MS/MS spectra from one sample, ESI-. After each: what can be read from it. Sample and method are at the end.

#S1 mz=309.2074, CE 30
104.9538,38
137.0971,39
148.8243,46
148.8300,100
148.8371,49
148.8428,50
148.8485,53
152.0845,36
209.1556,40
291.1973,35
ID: The ion is C18H29O4-. Some main peaks are unassigned, so the spectrum may be mixed. RT = 899 s

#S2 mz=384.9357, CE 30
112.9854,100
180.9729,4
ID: Probably not a sample metabolite as such: salt cluster ion, C6O6F9Na2-. Estimated probability 0.96. RT = 900 s

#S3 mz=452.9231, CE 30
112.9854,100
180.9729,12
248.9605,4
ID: Probably not a sample metabolite as such: salt cluster ion, C7H7O14Na6-. Estimated probability 0.96. RT = 900 s

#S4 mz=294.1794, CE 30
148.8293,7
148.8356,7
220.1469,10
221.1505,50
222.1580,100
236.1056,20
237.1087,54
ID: The ion is C17H25O4-. The selected precursor is its M+1 isotope peak. RT = 901 s

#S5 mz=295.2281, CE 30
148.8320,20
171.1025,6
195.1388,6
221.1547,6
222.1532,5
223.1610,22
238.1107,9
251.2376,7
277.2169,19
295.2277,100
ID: The ion is C18H31O3-. RT = 903 s

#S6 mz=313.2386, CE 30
75.0085,21 C2H3O3-
105.9075,10
129.0920,19 C7H13O2-
171.1026,13 C9H15O3-
183.1390,41 C11H19O2-
201.1135,52 C10H17O4-
204.1412,11
255.2335,28 C16H31O2- (loss of C2H2O2)
295.2285,21 C18H31O3- (loss of H2O)
313.2388,100 precursor
ID: Probably FA 18:1;O2, C18H34O4, as [M-H]-. Estimated probability 0.78. RT = 903 s

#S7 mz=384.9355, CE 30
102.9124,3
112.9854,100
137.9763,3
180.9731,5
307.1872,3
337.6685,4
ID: Probably not a sample metabolite as such: salt cluster ion, C6O6F9Na2-. Estimated probability 0.94. RT = 904 s

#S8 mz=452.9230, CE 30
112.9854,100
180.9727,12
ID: Probably not a sample metabolite as such: salt cluster ion, C7H7O14Na6-. Estimated probability 0.96. RT = 904 s

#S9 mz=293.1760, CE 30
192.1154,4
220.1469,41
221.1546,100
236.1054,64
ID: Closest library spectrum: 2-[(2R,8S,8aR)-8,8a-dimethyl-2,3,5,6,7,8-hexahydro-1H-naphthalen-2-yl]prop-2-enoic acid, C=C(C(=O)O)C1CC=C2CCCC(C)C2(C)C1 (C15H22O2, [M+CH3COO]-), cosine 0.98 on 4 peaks; too weak to name it. Ranked ion formulas (unconfirmed): C17H25O4- (100% of fragment height). RT = 906 s

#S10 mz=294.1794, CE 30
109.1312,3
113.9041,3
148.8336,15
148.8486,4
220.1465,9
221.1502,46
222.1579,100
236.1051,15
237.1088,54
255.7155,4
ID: The ion is C17H25O4-. The selected precursor is its M+1 isotope peak. RT = 906 s

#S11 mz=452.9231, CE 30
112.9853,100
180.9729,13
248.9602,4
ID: Probably not a sample metabolite as such: salt cluster ion, C7H7O14Na6-. Estimated probability 0.96. RT = 909 s

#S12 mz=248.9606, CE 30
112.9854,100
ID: Likely inorganic or metal-containing ion. Estimated probability 0.65. RT = 909 s

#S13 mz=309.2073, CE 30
104.9537,100
125.0973,59 C8H13O-
188.9492,47
209.1180,64 C12H17O3-
209.1544,62 C13H21O2-
220.1952,51
277.6955,52
291.1963,70 C18H27O3- (loss of H2O)
ID: Best ion formula, uncertain: C18H29O4-. Estimated probability 0.78. RT = 910 s

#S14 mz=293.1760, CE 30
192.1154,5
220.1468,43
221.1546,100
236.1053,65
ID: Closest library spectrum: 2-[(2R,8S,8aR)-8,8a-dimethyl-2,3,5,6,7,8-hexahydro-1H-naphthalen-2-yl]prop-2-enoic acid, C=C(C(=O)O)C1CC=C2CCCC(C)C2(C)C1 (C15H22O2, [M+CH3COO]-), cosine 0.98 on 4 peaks; too weak to name it. Ranked ion formulas (unconfirmed): C17H25O4- (100% of fragment height). RT = 911 s

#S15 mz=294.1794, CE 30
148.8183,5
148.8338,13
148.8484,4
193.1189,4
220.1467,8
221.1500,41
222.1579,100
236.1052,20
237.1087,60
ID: The ion is C17H25O4-. The selected precursor is its M+1 isotope peak. RT = 911 s

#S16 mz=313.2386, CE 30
75.0085,22 C2H3O3-
80.0512,15
150.1485,14
182.8086,15
183.1389,29 C11H19O2-
201.1131,59 C10H17O4-
255.2331,25 C16H31O2- (loss of C2H2O2)
295.2274,17 C18H31O3- (loss of H2O)
313.2389,100 precursor
ID: Probably FA 18:1;O2, C18H34O4, as [M-H]-. Estimated probability 0.75. RT = 912 s

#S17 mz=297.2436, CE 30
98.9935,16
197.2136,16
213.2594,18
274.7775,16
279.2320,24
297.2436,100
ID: The ion is C18H33O3-. RT = 912 s

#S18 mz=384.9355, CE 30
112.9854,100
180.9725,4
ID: Probably not a sample metabolite as such: salt cluster ion, C6O6F9Na2-. Estimated probability 0.96. RT = 913 s

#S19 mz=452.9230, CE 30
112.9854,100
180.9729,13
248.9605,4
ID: Probably not a sample metabolite as such: salt cluster ion, C7H7O14Na6-. Estimated probability 0.96. RT = 913 s

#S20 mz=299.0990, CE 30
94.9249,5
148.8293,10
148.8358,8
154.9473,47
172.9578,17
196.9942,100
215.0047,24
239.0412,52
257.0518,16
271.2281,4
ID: Ranked ion formulas (unconfirmed): C14H20ClN2OS- (65% of fragment height). Precursor loses C3H6 to 257.0518. RT = 914 s

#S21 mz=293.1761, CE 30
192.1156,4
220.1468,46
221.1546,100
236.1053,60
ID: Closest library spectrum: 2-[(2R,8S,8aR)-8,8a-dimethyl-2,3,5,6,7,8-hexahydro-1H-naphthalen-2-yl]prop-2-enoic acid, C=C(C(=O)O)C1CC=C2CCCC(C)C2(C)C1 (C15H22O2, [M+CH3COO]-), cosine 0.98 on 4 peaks; too weak to name it. Ranked ion formulas (unconfirmed): C17H25O4- (100% of fragment height). RT = 915 s

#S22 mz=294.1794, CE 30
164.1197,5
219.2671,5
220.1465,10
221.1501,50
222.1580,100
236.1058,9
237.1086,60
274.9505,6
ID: The ion is C17H25O4-. The selected precursor is its M+1 isotope peak. RT = 916 s

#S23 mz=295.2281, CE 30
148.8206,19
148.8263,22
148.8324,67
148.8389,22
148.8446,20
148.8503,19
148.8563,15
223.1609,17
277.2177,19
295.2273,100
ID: The ion is C18H31O3-. This scan alone may not settle the call. Some main peaks are unassigned, so the spectrum may be mixed. RT = 916 s

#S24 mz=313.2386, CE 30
75.0084,17 C2H3O3-
114.1549,12
129.0919,25 C7H13O2-
171.1027,14 C9H15O3-
183.1384,42 C11H19O2-
201.1129,70 C10H17O4-
255.2336,26 C16H31O2- (loss of C2H2O2)
277.8553,11
295.2260,22 C18H31O3- (loss of H2O)
313.2386,100 precursor
ID: Probably FA 18:1;O2, C18H34O4, as [M-H]-. Estimated probability 0.77. RT = 917 s

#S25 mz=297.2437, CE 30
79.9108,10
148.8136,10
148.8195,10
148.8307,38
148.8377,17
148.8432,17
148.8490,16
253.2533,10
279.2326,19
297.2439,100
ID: The ion is C18H33O3-. This scan alone may not settle the call. RT = 917 s

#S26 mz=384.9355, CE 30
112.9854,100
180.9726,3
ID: Likely inorganic or metal-containing ion. Estimated probability 0.65. RT = 917 s

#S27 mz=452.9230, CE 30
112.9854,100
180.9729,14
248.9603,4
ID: Probably not a sample metabolite as such: salt cluster ion, C7H7O14Na6-. Estimated probability 0.96. RT = 918 s

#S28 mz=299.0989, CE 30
94.9250,7
94.9806,6
148.8296,8
148.8361,8
154.9472,42
172.9579,15 CHO10-
196.9942,100 C4H5O9-
215.0048,24 C4H7O10- (loss of C6H12)
239.0415,42 C7H11O9- (loss of C3H8O)
257.0518,16 C7H13O10- (loss of C3H6)
ID: Best ion formula, uncertain: C10H19O10-. This scan alone may not settle the call. Estimated probability 0.72. RT = 919 s

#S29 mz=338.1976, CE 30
95.0690,10
145.8258,10
148.8307,33
220.1468,10
221.1547,93 C14H21O2-
235.1213,100 C13H17NO3-•
ID: Best ion formula, uncertain: C18H28NO5-. This scan alone may not settle the call. Estimated probability 0.72. RT = 920 s

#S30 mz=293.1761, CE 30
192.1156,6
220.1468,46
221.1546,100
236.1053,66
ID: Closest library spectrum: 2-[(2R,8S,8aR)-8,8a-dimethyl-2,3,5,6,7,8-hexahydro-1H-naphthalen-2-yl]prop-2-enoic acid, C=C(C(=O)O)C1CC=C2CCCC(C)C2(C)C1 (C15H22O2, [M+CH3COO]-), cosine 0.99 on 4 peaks; too weak to name it. Ranked ion formulas (unconfirmed): C17H25O4- (100% of fragment height). RT = 920 s

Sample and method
Species: Helicoverpa armigera
MS platform: Thermo Fusion Tribrid Orbitrap
Preparation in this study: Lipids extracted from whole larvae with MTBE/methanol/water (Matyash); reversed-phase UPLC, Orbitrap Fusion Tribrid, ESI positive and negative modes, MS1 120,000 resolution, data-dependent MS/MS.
Run details: treatment: artificial diet (control); medium: artificial diet; material: whole larvae; time: late response (48 h); method: negative mode
Study: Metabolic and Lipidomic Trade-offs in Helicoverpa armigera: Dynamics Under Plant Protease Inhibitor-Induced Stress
